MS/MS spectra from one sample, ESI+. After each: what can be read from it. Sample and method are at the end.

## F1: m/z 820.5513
133.9776 20
184.0770 43 C12H10NO+
294.9333 28
438.3521 22
447.2889 21
547.0406 22
637.4774 28
761.4572 100
761.4765 34 C41H71NaO9P+ (C3H9N lost)
761.4888 96
762.4733 44 C40H70NNaO9P+ (C4H10 lost)
764.4641 23
805.6024 18
820.5435 92 C44H80NNaO9P+ (precursor)
Result: Composition C44H80NNaO9P+; not identified further. This ion alone may not settle the call. RT 506 s.

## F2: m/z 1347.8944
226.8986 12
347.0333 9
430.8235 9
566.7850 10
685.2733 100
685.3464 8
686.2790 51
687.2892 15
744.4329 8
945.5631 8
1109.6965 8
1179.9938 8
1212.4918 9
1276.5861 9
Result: Best ion formula, uncertain: C84H126NaO8P2+. This ion alone may not settle the call. Some main peaks are unassigned, so the spectrum may be mixed. RT 716 s.

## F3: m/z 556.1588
127.0545 8 C10H7+
136.0621 100
144.0634 9
207.0833 10
225.1578 9
254.0717 11
255.0942 10
256.1378 9
325.0724 10
339.8805 8
381.3635 10
408.2450 11
442.1514 10
472.0118 10
Result: Tentatively Cc1cn(C2CC(OP(=O)(O)OCC3OC(n4cnc5c(N)ncnc54)CC3O)C(CO)O2)c(=O)[nH]c1=O (C20H26N7O10P, [M+H]+). RT 163 s.

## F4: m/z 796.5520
158.9655 7
174.9347 10
175.0058 7
184.0733 100 C5H15NO4P+
185.0719 9
195.0970 8
216.9124 8
226.9532 9
381.3018 9 C23H41O4+
426.2820 8
447.8994 8
528.8365 8
648.1827 7
778.5343 13 C44H77NO8P+ (H2O lost)
Result: C44H79NO9P+; most likely C44H78NO9P as [M+H]+. No structure assigned. RT 530 s.

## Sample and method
Source: Acropora yongei
Instrument: maXis
Sample: extract: 70% methanol; method: C18 UPLC, positive ESI, maXis Q-TOF; material: coral tissue extract
Study: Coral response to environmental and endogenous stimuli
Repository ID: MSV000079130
